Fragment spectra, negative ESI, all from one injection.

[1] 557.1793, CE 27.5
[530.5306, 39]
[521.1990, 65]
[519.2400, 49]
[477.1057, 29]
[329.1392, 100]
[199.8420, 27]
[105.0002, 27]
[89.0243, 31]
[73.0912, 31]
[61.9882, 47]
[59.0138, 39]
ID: Tentative composition C26H34ClO11-.

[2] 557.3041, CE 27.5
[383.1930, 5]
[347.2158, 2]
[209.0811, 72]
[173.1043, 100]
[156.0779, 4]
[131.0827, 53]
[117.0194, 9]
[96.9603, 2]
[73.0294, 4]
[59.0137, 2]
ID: Fragments with one fitting formula: 173.1043 C6H13N4O2-, 131.0827 C5H11N2O2-, 117.0194 C4H5O4-. Formula: undetermined. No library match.

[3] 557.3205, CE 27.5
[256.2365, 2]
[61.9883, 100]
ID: Candidate ion formulas, none certain: C24H50N2O10P- (score 0.09, explains 86%). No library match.

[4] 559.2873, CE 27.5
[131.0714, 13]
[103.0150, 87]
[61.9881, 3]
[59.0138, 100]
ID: Candidate ion formulas, none certain: C26H43N2O11- (score 0.61, explains 92%). Top candidate: [M-H]- of C26H44N2O11. Under C26H43N2O11-: main product ions: 131.0714 C6H11O3-, 103.0150 C2H3N2O3-, 59.0138 C2H3O2-. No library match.

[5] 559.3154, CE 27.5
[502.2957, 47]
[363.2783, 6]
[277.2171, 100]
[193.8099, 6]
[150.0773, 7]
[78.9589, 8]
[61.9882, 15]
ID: Fragments with one fitting formula: 150.0773 C5H12NO4-. Candidate ion formulas, none certain: C27H48N2O8P- (score 0.08, explains 92%). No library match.

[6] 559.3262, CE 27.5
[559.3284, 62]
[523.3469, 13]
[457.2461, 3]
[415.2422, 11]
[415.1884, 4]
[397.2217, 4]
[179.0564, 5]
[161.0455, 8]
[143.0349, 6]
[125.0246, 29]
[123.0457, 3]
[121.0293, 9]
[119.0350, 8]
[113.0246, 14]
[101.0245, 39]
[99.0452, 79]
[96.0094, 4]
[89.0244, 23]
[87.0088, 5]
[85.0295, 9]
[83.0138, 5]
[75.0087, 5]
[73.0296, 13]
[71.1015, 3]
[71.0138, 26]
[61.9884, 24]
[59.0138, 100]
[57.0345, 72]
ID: Tentative composition C32H47O8-.
Annotated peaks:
m/z 559.3284 precursor
m/z 179.0564 C6H11O6-
m/z 161.0455 C6H9O5-
m/z 143.0349 C6H7O4-
m/z 125.0246 C6H5O3-
m/z 121.0293 C7H5O2-
m/z 119.0350 C4H7O4-
m/z 113.0246 C5H5O3-
m/z 101.0245 C4H5O3-
m/z 99.0452 C5H7O2-
m/z 89.0244 C3H5O3-
m/z 87.0088 C3H3O3-
m/z 85.0295 C4H5O2-
m/z 83.0138 C4H3O2-
m/z 75.0087 C2H3O3-
m/z 73.0296 C3H5O2-
m/z 71.0138 C3H3O2-
m/z 59.0138 C2H3O2-
m/z 57.0345 C3H5O-

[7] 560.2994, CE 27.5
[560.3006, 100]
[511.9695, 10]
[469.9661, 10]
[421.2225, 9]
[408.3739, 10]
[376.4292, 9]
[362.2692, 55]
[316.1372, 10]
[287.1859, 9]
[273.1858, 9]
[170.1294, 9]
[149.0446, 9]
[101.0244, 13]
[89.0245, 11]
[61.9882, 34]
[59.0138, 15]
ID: Fragments with one fitting formula: 101.0244 C4H5O3-, 89.0245 C3H5O3-, 59.0138 C2H3O2-. Formula: undetermined. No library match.

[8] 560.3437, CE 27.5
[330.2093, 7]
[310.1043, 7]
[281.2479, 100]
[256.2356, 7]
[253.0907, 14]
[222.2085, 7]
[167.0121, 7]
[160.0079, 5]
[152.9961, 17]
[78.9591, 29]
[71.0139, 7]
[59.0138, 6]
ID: Fragments with one fitting formula: 71.0139 C3H3O2-, 59.0138 C2H3O2-. Formula: undetermined. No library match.

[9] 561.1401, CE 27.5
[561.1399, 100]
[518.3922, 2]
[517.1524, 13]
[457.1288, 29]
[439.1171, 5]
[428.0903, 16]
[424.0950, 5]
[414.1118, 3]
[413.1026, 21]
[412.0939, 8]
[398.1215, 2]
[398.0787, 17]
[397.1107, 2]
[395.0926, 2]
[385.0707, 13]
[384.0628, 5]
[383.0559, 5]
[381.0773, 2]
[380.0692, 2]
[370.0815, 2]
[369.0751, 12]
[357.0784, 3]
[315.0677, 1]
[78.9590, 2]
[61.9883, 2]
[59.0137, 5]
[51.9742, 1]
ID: Tentative composition C30H25O11-.
Annotated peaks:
m/z 561.1399 precursor
m/z 517.1524 C29H25O9- (CO2 lost)
m/z 457.1288 C27H21O7-
m/z 428.0903 C25H16O7-•
m/z 424.0950 C26H16O6-•
m/z 413.1026 C25H17O6-
m/z 398.0787 C24H14O6-•
m/z 395.0926 C25H15O5-
m/z 381.0773 C24H13O5-
m/z 357.0784 C22H13O5-
m/z 315.0677 C20H11O4-
m/z 59.0137 C2H3O2-

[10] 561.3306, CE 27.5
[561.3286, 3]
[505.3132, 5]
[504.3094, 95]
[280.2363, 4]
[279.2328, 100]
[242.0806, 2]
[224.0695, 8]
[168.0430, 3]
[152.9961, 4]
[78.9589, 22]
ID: Tentative composition C27H50N2O8P-.
Candidates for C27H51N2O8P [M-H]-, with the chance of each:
CCCCCC=CCC=CCCCCCCCC(=O)OCC(COP(=O)(O)OCCN(C)C)OC(=O)NC (in silico) (0.13)
other (0.87)
Annotated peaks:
m/z 561.3286 precursor
m/z 504.3094 C25H47NO7P- (C2H3NO lost)
m/z 279.2328 C18H31O2-
m/z 224.0695 C7H15NO5P-
m/z 78.9589 O3P-

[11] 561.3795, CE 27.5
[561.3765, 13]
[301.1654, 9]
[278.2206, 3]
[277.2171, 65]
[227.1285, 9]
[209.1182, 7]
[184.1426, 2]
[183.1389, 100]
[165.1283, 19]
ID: Tentative composition C33H53O7-.
Annotated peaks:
m/z 561.3765 precursor
m/z 301.1654 C15H25O6-
m/z 277.2171 C18H29O2-
m/z 227.1285 C12H19O4-
m/z 209.1182 C12H17O3-
m/z 183.1389 C11H19O2-
m/z 165.1283 C11H17O-

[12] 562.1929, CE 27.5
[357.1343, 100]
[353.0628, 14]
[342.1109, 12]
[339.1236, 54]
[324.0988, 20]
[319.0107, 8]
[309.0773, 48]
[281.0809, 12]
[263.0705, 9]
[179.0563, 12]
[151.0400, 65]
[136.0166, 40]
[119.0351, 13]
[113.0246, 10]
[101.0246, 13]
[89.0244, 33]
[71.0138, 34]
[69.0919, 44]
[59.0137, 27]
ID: Tentative composition C27H32NO12-.
Annotated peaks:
m/z 357.1343 C20H21O6-
m/z 342.1109 C19H18O6-•
m/z 339.1236 C20H19O5-
m/z 309.0773 C18H13O5-
m/z 179.0563 C6H11O6-
m/z 151.0400 C8H7O3-
m/z 136.0166 C7H4O3-•
m/z 119.0351 C4H7O4-
m/z 113.0246 C5H5O3-
m/z 101.0246 C4H5O3-
m/z 89.0244 C3H5O3-
m/z 71.0138 C3H3O2-
m/z 59.0137 C2H3O2-

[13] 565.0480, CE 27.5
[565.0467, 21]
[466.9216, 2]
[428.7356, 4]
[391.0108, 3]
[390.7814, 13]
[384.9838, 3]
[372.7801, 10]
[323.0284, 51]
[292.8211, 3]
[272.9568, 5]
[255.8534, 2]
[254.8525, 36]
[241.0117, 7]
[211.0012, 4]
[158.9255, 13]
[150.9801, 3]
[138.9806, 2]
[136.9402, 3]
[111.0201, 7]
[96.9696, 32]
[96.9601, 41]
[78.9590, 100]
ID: [M-H]- of C15H24N2O17P2; probably Uridine diphosphate glucose, O=c1nc(O)ccn1C1OC(COP(=O)(O)OP(=O)(O)OC2OC(CO)C(O)C(O)C2O)C(O)C1O or a near isomer. Class: Pyrimidine nucleotides.
Candidates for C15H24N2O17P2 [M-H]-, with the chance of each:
Uridine diphosphate glucose, O=c1nc(O)ccn1C1OC(COP(=O)(O)OP(=O)(O)OC2OC(CO)C(O)C(O)C2O)C(O)C1O (0.84)
other (0.16)
Annotated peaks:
m/z 565.0467 precursor
m/z 323.0284 C9H12N2O9P-
m/z 272.9568 C5H7O9P2-
m/z 241.0117 C6H10O8P-
m/z 211.0012 C5H8O7P-
m/z 111.0201 C4H3N2O2-
m/z 96.9696 H2O4P-
m/z 78.9590 O3P-

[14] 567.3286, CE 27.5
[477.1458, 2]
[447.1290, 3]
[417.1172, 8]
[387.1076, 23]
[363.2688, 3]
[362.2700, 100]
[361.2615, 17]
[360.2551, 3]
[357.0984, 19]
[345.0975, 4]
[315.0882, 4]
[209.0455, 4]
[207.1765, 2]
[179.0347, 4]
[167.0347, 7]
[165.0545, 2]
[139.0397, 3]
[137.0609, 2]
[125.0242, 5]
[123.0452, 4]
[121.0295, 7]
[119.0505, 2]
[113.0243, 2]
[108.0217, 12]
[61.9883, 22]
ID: Candidate ion formulas, none certain: C29H47N2O9- (score 0.43, explains 70%). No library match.

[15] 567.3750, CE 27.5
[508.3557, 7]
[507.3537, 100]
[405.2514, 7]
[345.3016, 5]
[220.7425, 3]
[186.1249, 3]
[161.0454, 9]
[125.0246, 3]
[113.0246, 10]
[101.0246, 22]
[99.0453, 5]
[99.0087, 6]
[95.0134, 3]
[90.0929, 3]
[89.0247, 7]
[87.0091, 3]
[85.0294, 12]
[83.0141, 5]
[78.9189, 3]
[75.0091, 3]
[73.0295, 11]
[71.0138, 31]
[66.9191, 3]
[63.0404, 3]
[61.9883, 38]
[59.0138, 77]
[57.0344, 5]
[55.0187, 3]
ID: Tentative composition C28H55O11-.
Annotated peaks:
m/z 507.3537 C26H51O9- (C2H4O2 lost)
m/z 345.3016 C20H41O4-
m/z 161.0454 C6H9O5-
m/z 113.0246 C5H5O3-
m/z 101.0246 C4H5O3-
m/z 99.0453 C5H7O2-
m/z 99.0087 C4H3O3-
m/z 89.0247 C3H5O3-
m/z 85.0294 C4H5O2-
m/z 83.0141 C4H3O2-
m/z 73.0295 C3H5O2-
m/z 71.0138 C3H3O2-
m/z 59.0138 C2H3O2-
m/z 57.0344 C3H5O-

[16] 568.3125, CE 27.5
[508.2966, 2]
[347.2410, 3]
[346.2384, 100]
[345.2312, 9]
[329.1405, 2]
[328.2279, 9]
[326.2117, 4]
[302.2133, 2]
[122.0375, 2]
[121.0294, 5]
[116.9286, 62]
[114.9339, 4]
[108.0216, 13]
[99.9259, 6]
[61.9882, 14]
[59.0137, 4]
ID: Tentative composition C29H46NO10-.
Annotated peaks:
m/z 346.2384 C21H32NO3-
m/z 328.2279 C21H30NO2-
m/z 121.0294 C7H5O2-
m/z 108.0216 C6H4O2-•

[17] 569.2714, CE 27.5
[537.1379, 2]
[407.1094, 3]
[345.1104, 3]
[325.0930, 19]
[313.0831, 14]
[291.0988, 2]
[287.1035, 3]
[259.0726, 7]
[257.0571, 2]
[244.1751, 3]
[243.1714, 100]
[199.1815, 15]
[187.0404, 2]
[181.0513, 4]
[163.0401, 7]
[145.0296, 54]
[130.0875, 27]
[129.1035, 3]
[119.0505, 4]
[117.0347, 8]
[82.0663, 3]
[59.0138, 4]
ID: Candidate ion formulas, none certain: C27H41N2O11- (score 0.72, explains 92%). Top candidate: [M-H]- of C27H42N2O11. Under C27H41N2O11-: fragment formulas: 325.0930 C15H17O8-, 313.0831 C16H13N2O5-, 259.0726 C13H11N2O4-, 243.1714 C12H23N2O3-, 199.1815 C11H23N2O-, 163.0401 C9H7O3-, 145.0296 C9H5O2-, 130.0875 C6H12NO2-, 117.0347 C8H5O-. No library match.

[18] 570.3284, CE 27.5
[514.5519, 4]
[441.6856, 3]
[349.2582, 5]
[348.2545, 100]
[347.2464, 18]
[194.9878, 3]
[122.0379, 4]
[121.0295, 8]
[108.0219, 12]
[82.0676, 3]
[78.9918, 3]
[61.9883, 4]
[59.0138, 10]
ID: Candidate ion formulas, none certain: C29H48NO10- (score 0.82, explains 76%). Under C29H48NO10-: fragments: 348.2545 C21H34NO3-, 121.0295 C7H5O2-, 59.0138 C2H3O2-. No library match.

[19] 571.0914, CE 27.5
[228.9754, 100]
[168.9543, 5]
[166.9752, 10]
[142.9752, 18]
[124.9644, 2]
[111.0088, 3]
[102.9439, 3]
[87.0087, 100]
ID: Likely inorganic or metal-containing ion.

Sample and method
Species named by the depositors: Pinellia ternata
MS platform: Q Exactive
Study: Reference metabolome of Pinellia ternata, several tissues, redundant spectra removed
